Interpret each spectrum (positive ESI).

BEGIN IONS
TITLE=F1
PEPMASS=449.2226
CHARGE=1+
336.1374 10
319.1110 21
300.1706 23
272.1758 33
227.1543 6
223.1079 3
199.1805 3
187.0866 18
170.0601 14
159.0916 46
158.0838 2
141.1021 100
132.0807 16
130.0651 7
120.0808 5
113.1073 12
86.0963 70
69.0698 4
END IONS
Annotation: Tentatively CSCCC(NC(=O)C(Cc1c[nH]c2ccccc12)NC(=O)C(N)CC(C)C)C(=O)O or a related isomer (C22H32N4O4S, [M+H]+). Class: Polypeptides. Estimated probability 0.52. RT 4.7 min.
Ranked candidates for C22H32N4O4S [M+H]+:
CCC(C)C(N)C(=O)NC(Cc1c[nH]c2ccccc12)C(=O)NC(CCSC)C(=O)O, p=0.18
CSCCC(NC(=O)C(Cc1c[nH]c2ccccc12)NC(=O)C(N)CC(C)C)C(=O)O, p=0.05
none of these, p=0.77

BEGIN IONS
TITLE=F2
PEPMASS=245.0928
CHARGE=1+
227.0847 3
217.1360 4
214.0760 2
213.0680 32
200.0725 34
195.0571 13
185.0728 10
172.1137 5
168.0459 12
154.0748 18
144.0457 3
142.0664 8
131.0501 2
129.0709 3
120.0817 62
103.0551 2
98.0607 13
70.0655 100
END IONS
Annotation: Best ion formula, uncertain: C13H13N2O3+. A better scan would help confirm this. Estimated probability 0.72. RT 4.7 min.

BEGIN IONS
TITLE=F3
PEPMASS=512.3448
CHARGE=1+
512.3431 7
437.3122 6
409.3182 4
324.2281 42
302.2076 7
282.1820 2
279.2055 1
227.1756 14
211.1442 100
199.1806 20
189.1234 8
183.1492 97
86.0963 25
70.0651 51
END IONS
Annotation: C25H46N5O6+; most likely C25H45N5O6 as [M+H]+. No structure assigned. Class: Polypeptides. A better scan would help confirm this. Estimated probability 0.87. RT 4.7 min.

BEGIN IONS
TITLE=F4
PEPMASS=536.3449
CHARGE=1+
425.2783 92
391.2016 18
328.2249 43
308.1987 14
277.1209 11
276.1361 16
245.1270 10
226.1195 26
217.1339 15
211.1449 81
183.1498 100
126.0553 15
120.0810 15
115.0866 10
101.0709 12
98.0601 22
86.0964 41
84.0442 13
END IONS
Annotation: C27H46N5O6+; most likely C27H45N5O6 as [M+H]+. No structure assigned. A better scan would help confirm this. Estimated probability 0.73. RT 4.7 min.

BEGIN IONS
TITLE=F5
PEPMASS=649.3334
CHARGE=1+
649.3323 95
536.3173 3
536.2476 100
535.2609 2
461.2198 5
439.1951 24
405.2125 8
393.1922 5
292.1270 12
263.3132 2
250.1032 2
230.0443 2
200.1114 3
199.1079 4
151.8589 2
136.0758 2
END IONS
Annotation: Tentatively Isoleucine, L-prolyl-phenylalanyl-prolylglycyl-prolyl-, CCC(C)C(NC(=O)C1CCCN1C(=O)CNC(=O)C1CCCN1C(=O)C(Cc1ccccc1)NC(=O)C1CCCN1)C(=O)O or a related isomer (C32H46N6O7, [M+Na]+). Class: Polypeptides. Estimated probability 0.69. RT 4.7 min.
Ranked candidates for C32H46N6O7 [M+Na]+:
Isoleucine, L-prolyl-phenylalanyl-prolylglycyl-prolyl-, CCC(C)C(NC(=O)C1CCCN1C(=O)CNC(=O)C1CCCN1C(=O)C(Cc1ccccc1)NC(=O)C1CCCN1)C(=O)O, p=0.69
CC(C)CC(NC(=O)C1CCCN1C(=O)CNC(=O)C1CCCN1C(=O)C(Cc1ccccc1)NC(=O)C1CCCN1)C(=O)O (in silico), p=0.03
none of these, p=0.28

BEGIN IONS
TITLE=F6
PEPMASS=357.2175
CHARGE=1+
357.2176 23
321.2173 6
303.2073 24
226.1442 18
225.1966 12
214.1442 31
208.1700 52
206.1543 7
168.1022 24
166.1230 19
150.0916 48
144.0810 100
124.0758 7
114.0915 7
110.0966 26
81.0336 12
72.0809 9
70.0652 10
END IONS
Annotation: Tentatively CCC1CN2CCc3c([nH]c4ccccc34)C2CC1C(CO)C(=O)OC or a related isomer (C21H28N2O3, [M+H]+). Estimated probability 0.50. RT 4.7 min.
Ranked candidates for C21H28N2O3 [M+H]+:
CCC1CN2CCc3c([nH]c4ccccc34)C2CC1C(CO)C(=O)OC, p=0.20
none of these, p=0.80

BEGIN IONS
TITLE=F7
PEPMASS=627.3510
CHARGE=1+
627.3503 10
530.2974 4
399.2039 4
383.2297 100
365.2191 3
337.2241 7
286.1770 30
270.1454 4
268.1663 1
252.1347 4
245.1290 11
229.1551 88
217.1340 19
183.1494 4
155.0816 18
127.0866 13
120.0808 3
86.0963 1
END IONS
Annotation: Likely Isoleucine, L-prolyl-phenylalanyl-prolylglycyl-prolyl-, CCC(C)C(NC(=O)C1CCCN1C(=O)CNC(=O)C1CCCN1C(=O)C(Cc1ccccc1)NC(=O)C1CCCN1)C(=O)O or a close isomer (C32H46N6O7, [M+H]+). Class: Polypeptides. Estimated probability 0.72. RT 4.8 min.
Ranked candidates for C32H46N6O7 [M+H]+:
Isoleucine, L-prolyl-phenylalanyl-prolylglycyl-prolyl-, CCC(C)C(NC(=O)C1CCCN1C(=O)CNC(=O)C1CCCN1C(=O)C(Cc1ccccc1)NC(=O)C1CCCN1)C(=O)O, p=0.72
CC(C)CC(NC(=O)C1CCCN1C(=O)CNC(=O)C1CCCN1C(=O)C(Cc1ccccc1)NC(=O)C1CCCN1)C(=O)O (in silico), p=0.03
none of these, p=0.25

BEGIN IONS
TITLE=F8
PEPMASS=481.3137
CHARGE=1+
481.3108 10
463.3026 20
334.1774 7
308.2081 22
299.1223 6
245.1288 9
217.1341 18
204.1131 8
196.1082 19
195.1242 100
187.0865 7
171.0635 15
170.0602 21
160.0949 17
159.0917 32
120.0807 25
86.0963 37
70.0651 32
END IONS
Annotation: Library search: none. Ranked ion formulas (unconfirmed): C23H41N6O5+ (score 0.28, explains 97%). Losses from the precursor: H2O to 463.3026. By mass alone: 159.0917 C10H11N2+, 86.0963 C5H12N+, 70.0651 C4H8N+. RT 4.8 min.

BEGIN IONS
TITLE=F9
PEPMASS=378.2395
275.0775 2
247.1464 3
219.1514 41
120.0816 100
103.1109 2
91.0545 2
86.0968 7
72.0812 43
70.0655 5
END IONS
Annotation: Tentatively Val-Ile-Phe, CCC(C)C(NC(=O)C(N)C(C)C)C(=O)NC(Cc1ccccc1)C(=O)O or a related isomer (C20H31N3O4, [M+H]+). Class: Polypeptides. A better scan would help confirm this. Estimated probability 0.52. RT 4.8 min.
Ranked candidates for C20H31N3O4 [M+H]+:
Val-Leu-Phe, CC(C)CC(NC(=O)C(N)C(C)C)C(=O)NC(Cc1ccccc1)C(=O)O, p=0.17
Val-Ile-Phe, CCC(C)C(NC(=O)C(N)C(C)C)C(=O)NC(Cc1ccccc1)C(=O)O, p=0.07
none of these, p=0.76

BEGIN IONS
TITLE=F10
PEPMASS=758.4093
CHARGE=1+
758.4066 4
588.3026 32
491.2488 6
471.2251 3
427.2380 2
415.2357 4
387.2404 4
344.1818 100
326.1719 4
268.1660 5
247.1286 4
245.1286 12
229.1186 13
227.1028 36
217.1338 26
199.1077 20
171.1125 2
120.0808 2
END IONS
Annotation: C37H56N7O10+; most likely C37H55N7O10 as [M+H]+. No structure assigned. Class: Carboxylic acids and derivatives. Estimated probability 0.86. RT 4.8 min.
Ranked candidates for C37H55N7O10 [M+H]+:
CC(NC(=O)C(N)C(C)C)C(=O)N1CCCC1C(=O)NC(Cc1ccccc1)C(=O)N1CCCC1C(=O)NC(CCC(=O)O)C(=O)NC(C(=O)O)C(C)C (in silico), p=0.22
none of these, p=0.78

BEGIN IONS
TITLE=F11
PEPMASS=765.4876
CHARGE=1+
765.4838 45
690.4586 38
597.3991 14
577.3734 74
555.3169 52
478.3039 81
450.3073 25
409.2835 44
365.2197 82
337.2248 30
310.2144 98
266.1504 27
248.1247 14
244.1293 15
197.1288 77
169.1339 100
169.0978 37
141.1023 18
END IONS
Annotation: C37H65N8O9+; most likely C37H64N8O9 as [M+H]+. No structure assigned. A better scan would help confirm this. Estimated probability 0.72. RT 4.9 min.

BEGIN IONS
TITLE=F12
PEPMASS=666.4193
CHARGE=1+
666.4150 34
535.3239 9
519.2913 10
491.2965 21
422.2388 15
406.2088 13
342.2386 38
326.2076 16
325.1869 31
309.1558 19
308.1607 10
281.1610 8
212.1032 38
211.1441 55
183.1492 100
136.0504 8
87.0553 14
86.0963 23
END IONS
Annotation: Peaks explained: 212.1032 C9H14N3O3+, 211.1441 C11H19N2O2+, 183.1492 C10H19N2O+. C32H56N7O8+; most likely C32H55N7O8 as [M+H]+. No structure assigned. Estimated probability 0.79. RT 4.9 min.

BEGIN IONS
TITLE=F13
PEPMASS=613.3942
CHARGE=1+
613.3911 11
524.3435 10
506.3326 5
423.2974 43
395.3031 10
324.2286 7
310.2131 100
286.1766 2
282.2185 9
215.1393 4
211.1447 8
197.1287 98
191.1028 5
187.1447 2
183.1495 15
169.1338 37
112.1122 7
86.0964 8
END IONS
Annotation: C29H53N6O8+; most likely C29H52N6O8 as [M+H]+. No structure assigned. A better scan would help confirm this. Estimated probability 0.80. RT 4.9 min.

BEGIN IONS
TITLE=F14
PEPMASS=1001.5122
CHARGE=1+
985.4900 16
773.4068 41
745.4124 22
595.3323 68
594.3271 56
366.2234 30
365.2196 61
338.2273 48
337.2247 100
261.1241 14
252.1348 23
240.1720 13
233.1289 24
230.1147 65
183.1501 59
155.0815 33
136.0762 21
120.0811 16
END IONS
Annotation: Fragment formulas: 233.1289 C13H17N2O2+, 230.1147 C10H12N7+, 183.1501 C10H19N2O+, 155.0815 C7H11N2O2+. Tentatively CCC(C)C(NC(=O)C1CCCN1C(=O)CNC(=O)C1CCCN1C(=O)C(Cc1ccccc1)NC(=O)C1CCCN1C(=O)C(N)Cc1ccc(O)cc1)C(=O)N1CCCC1C(=O)NC(CC(N)=O)C(=O)O or a related isomer (C50H68N10O12, [M+H]+). Estimated probability 0.51. RT 4.9 min.
Ranked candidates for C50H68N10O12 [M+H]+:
CCC(C)C(NC(=O)C1CCCN1C(=O)CNC(=O)C1CCCN1C(=O)C(Cc1ccccc1)NC(=O)C1CCCN1C(=O)C(N)Cc1ccc(O)cc1)C(=O)N1CCCC1C(=O)NC(CC(N)=O)C(=O)O, p=0.30
none of these, p=0.70

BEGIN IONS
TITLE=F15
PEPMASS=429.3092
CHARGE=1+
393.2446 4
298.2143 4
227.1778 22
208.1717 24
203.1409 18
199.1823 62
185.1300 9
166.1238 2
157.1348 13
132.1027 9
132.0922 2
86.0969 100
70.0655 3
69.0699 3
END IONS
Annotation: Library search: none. No confident formula. By mass alone: 132.1027 C6H14NO2+, 86.0969 C5H12N+. RT 4.9 min.

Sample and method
Sample origin: Burkholderia
Acquired on: Orbitrap ID-X
Method: Orbitrap ID-X LC-MS/MS
Medium: M20
Extract: butanol
Study: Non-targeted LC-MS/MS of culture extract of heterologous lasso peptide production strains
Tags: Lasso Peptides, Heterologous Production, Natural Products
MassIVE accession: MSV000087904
